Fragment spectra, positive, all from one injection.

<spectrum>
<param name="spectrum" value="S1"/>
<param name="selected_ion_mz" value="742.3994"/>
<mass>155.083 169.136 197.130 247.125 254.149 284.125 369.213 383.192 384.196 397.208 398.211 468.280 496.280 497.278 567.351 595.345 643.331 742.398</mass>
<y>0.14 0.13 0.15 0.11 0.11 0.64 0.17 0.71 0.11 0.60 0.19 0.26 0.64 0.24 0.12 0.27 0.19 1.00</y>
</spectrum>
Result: [M+H]+ of C33H55N7O12; a weak lead is CCC(C)C(NC(=O)C(CCC(=O)O)NC(=O)CNC(=O)C1CCCN1C(=O)C(N)C(C)C)C(=O)NC(C(=O)NC(CCC(=O)O)C(=O)O)C(C)C or something close to it. (p = 0.62). Eluted at 2.9 min.
Chance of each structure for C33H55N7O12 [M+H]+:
CCC(C)C(NC(=O)C(CCC(=O)O)NC(=O)CNC(=O)C1CCCN1C(=O)C(N)C(C)C)C(=O)NC(C(=O)NC(CCC(=O)O)C(=O)O)C(C)C, p=0.62
CC(C)CC(NC(=O)C(CCC(=O)O)NC(=O)CNC(=O)C1CCCN1C(=O)C(N)C(C)C)C(=O)NC(C(=O)NC(CCC(=O)O)C(=O)O)C(C)C (in silico), p=0.03
not listed, p=0.35
Fragment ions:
742.398: C33H56N7O12+ (precursor)
643.331: C28H47N6O11+ (C5H9NO lost)
254.149: C12H20N3O3+
247.125: C17H15N2+
155.083: C7H11N2O2+

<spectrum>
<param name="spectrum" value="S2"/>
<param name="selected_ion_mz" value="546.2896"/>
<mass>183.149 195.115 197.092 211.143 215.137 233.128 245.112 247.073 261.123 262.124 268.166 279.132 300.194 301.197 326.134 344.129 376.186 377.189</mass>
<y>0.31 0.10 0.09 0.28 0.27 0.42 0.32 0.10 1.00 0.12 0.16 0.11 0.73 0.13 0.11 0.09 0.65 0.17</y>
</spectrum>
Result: [M+H]+ of C27H39N5O7; a weak lead is CC(N)C(=O)NC(C(=O)N1CCCC1C(=O)NC(Cc1ccc(O)cc1)C(=O)N1CCCC1C(=O)O)C(C)C or something close to it. This scan alone may not settle the call. (p = 0.52). Eluted at 3.0 min.
Chance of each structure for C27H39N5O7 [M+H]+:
CC(N)C(=O)NC(C(=O)N1CCCC1C(=O)NC(Cc1ccc(O)cc1)C(=O)N1CCCC1C(=O)O)C(C)C, p=0.52
not listed, p=0.48
Fragment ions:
326.134: C14H20N3O6+
268.166: C13H22N3O3+
261.123: C14H17N2O3+
245.112: C10H17N2O5+
233.128: C13H17N2O2+
211.143: C11H19N2O2+
197.092: C9H13N2O3+
183.149: C10H19N2O+

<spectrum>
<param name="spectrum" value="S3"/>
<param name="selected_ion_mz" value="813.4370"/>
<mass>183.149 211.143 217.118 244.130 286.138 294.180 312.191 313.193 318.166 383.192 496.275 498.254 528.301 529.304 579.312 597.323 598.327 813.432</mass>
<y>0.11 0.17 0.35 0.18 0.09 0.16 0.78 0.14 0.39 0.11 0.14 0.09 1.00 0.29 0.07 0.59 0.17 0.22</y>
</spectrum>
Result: C36H61N8O13+; most likely C36H60N8O13 as [M+H]+. No structure assigned. (p = 0.81). Eluted at 3.0 min.
Fragment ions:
813.432: C36H61N8O13+ (precursor)
183.149: C10H19N2O+

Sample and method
Mass spectrometer: maXis
Run details: treatment: Cholic acid; setting: bioreactor; time: 0 h
Study: Bile Acid Bioreactor Samples
